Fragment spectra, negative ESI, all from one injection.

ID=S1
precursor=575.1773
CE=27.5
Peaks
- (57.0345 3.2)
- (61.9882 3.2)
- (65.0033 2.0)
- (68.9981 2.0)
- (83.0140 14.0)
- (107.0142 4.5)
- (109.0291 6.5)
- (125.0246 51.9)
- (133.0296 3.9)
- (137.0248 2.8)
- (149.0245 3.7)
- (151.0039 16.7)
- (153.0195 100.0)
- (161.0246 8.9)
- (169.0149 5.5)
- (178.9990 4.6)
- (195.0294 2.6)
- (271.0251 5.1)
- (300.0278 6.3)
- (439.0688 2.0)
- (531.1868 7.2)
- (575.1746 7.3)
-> Ion formula probably C28H31O13-. (p = 0.89).
Peaks: 575.1746 C28H31O13- (precursor); 531.1868 C27H31O11-; 169.0149 C7H5O5-; 161.0246 C9H5O3-; 153.0195 C7H5O4-; 125.0246 C6H5O3-; 109.0291 C6H5O2-; 83.0140 C4H3O2-

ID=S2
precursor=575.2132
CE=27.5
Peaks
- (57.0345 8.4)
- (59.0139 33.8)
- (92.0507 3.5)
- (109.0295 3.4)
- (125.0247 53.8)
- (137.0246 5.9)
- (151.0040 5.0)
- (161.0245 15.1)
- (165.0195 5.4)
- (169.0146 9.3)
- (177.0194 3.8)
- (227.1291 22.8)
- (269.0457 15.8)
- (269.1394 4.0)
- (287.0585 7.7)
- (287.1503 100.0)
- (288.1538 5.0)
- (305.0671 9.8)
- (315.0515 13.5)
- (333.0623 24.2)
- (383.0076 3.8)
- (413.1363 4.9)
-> Tentative formulas, best first: C29H35O12- 0.89. The first would be C29H36O12 as [M-H]-. Assuming C29H35O12-: fragment formulas: 333.0623 C16H13O8-, 315.0515 C16H11O7-, 305.0671 C15H13O7-, 287.1503 C14H23O6-, 269.1394 C14H21O5-, 269.0457 C15H9O5-, 227.1291 C12H19O4-, 169.0146 C7H5O5-, 165.0195 C8H5O4-, 161.0245 C9H5O3-, 137.0246 C7H5O3-, 125.0247 C6H5O3-, 59.0139 C2H3O2-, 57.0345 C3H5O-. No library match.

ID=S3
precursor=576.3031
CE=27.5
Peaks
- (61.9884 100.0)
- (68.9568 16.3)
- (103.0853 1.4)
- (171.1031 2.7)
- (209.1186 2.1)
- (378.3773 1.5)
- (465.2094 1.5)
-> Tentative formulas, best first: C27H46NO12- 0.74. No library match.

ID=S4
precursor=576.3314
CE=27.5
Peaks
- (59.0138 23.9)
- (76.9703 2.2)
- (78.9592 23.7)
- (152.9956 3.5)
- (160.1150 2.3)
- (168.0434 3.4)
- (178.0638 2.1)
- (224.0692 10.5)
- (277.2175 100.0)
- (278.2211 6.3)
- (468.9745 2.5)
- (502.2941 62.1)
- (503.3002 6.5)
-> Likely formula C26H48NO7P ([M+CH3COO]-, ion C28H51NO9P-). (p = 0.85).
Peaks: 502.2941 C25H45NO7P-; 277.2175 C18H29O2-; 224.0692 C7H15NO5P-; 78.9592 O3P-; 59.0138 C2H3O2-

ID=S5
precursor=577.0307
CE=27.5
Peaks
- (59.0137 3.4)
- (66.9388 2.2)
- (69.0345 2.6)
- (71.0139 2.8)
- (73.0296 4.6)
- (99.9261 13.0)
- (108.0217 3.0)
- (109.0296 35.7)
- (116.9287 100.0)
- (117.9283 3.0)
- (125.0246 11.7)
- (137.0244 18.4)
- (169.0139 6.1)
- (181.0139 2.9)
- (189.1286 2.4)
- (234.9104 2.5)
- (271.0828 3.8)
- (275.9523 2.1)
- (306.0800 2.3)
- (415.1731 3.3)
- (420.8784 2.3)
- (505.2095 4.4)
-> By mass alone: 125.0246 C6H5O3-, 109.0296 C6H5O2-. No formula scored well. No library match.

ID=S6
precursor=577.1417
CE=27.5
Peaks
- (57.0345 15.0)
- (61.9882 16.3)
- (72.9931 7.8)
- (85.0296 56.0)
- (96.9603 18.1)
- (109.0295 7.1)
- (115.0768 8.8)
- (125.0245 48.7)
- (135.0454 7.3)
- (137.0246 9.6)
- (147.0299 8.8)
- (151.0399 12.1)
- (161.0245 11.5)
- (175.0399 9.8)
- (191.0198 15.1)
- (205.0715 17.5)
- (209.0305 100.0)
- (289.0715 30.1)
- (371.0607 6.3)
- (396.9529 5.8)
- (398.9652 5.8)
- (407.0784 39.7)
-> Ion formula probably C23H29O17-. (p = 0.57).
Peaks: 289.0715 C15H13O6-; 209.0305 C6H9O8-; 205.0715 C8H13O6-; 191.0198 C6H7O7-; 175.0399 C10H7O3-; 161.0245 C9H5O3-; 151.0399 C8H7O3-; 147.0299 C5H7O5-; 137.0246 C7H5O3-; 135.0454 C8H7O2-; 125.0245 C6H5O3-; 115.0768 C6H11O2-; 109.0295 C6H5O2-; 85.0296 C4H5O2-; 72.9931 C2HO3-; 57.0345 C3H5O-

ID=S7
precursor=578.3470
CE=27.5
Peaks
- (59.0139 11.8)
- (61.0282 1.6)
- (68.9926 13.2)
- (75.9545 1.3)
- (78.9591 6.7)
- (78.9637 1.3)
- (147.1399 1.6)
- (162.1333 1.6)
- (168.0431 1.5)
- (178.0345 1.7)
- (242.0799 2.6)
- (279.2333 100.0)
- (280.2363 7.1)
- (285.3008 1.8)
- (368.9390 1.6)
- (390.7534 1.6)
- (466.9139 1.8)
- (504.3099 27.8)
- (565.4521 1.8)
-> Likely the lipid LPC 18:2 (C26H50NO7P, [M+CH3COO]-). (p = 0.86).
Peaks: 504.3099 C25H47NO7P-; 279.2333 C18H31O2-; 78.9591 O3P-; 59.0139 C2H3O2-

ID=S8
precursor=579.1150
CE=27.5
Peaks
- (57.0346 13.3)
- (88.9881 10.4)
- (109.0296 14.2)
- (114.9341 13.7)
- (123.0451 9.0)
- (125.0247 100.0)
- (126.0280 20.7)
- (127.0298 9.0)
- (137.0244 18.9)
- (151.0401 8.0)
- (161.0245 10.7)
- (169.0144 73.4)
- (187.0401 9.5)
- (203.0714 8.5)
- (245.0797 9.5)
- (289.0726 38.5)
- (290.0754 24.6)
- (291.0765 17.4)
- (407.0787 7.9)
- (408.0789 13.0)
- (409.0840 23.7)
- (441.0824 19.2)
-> Ion formula probably C29H23O13-. (p = 0.83).
Peaks: 441.0824 C22H17O10-; 407.0787 C22H15O8-; 289.0726 C15H13O6-; 203.0714 C12H11O3-; 187.0401 C11H7O3-; 169.0144 C7H5O5-; 161.0245 C9H5O3-; 151.0401 C8H7O3-; 137.0244 C7H5O3-; 125.0247 C6H5O3-; 123.0451 C7H7O2-; 109.0296 C6H5O2-; 88.9881 C2HO4-; 57.0346 C3H5O-

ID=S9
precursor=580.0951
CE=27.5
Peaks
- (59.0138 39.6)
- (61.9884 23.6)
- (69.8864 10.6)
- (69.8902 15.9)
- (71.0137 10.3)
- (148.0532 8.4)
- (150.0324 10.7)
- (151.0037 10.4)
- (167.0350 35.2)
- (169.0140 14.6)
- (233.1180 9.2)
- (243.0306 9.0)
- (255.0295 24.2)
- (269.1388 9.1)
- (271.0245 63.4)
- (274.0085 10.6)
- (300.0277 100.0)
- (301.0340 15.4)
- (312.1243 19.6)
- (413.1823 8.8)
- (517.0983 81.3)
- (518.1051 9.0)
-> By mass alone: 71.0137 C3H3O2-, 59.0138 C2H3O2-. No formula scored well. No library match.

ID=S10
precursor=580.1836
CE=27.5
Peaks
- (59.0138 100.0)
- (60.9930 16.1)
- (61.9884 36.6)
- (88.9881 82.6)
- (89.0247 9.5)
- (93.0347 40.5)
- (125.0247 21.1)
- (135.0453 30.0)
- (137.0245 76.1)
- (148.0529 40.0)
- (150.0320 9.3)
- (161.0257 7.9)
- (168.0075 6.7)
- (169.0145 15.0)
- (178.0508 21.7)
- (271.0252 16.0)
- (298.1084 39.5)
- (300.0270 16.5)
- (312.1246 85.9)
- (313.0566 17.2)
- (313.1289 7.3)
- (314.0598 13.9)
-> Tentative formulas, best first: C30H30NO11- 0.61. Assuming C30H30NO11-: peaks explained: 313.0566 C13H13O9-, 312.1246 C18H18NO4-, 298.1084 C17H16NO4-, 178.0508 C9H8NO3-, 169.0145 C7H5O5-, 137.0245 C7H5O3-, 135.0453 C8H7O2-, 125.0247 C6H5O3-, 93.0347 C6H5O-, 89.0247 C3H5O3-, 88.9881 C2HO4-, 60.9930 CHO3-, 59.0138 C2H3O2-. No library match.

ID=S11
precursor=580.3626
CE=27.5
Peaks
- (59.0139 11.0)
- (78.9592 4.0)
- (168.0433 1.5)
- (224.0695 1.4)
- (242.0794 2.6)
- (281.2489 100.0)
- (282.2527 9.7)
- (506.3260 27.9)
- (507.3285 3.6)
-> A weak lead: LPC 18:1, C26H52NO7P, [M+CH3COO]-. (p = 0.58).
Peaks: 506.3260 C25H49NO7P-; 281.2489 C18H33O2-; 78.9592 O3P-; 59.0139 C2H3O2-

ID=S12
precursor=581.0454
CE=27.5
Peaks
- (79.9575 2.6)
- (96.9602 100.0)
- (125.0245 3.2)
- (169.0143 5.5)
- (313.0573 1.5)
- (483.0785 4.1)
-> Tentative formulas, best first: C20H21O18S- 0.09. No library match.

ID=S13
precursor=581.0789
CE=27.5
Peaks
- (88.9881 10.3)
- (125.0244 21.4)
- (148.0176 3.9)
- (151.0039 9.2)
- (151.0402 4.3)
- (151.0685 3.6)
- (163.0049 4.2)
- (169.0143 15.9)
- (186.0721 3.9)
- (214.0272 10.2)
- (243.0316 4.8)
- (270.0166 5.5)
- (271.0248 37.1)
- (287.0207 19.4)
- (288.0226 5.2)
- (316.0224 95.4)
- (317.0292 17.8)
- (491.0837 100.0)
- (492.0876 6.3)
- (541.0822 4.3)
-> Ion formula probably C24H21O17-. (p = 0.84).
Peaks: 491.0837 C22H19O13-; 316.0224 C15H8O8-•; 169.0143 C7H5O5-; 151.0402 C8H7O3-; 125.0244 C6H5O3-; 88.9881 C2HO4-

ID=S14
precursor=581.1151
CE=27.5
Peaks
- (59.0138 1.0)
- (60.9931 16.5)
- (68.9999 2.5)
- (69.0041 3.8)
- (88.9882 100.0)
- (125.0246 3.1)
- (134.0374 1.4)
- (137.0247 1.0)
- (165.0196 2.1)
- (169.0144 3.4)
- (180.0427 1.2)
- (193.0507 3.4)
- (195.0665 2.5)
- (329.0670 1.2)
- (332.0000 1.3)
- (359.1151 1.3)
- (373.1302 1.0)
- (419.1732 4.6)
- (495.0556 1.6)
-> Ion formula probably C25H25O16-. (p = 0.87).
Peaks: 88.9882 C2HO4-; 60.9931 CHO3-

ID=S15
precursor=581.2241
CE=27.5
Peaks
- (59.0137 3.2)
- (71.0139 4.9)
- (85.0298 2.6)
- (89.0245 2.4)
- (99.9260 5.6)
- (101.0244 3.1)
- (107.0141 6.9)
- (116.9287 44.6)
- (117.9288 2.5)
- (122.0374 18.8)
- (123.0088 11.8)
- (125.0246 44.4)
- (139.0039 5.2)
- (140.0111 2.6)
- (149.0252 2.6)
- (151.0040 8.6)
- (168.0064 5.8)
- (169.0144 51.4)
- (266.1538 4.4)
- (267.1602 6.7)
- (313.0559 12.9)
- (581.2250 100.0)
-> Likely formula C28H38O13 ([M-H]-, ion C28H37O13-). (p = 0.81).
Peaks: 581.2250 C28H37O13- (precursor); 267.1602 C15H23O4-; 169.0144 C7H5O5-; 168.0064 C7H4O5-•; 149.0252 C8H5O3-; 125.0246 C6H5O3-; 122.0374 C7H6O2-•; 101.0244 C4H5O3-; 89.0245 C3H5O3-; 85.0298 C4H5O2-; 71.0139 C3H3O2-; 59.0137 C2H3O2-

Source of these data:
Species named by the depositors: Persicaria chinensis
Acquired on: Q Exactive
Study: Reference metabolome of Persicaria chinensis, several tissues, redundant spectra removed
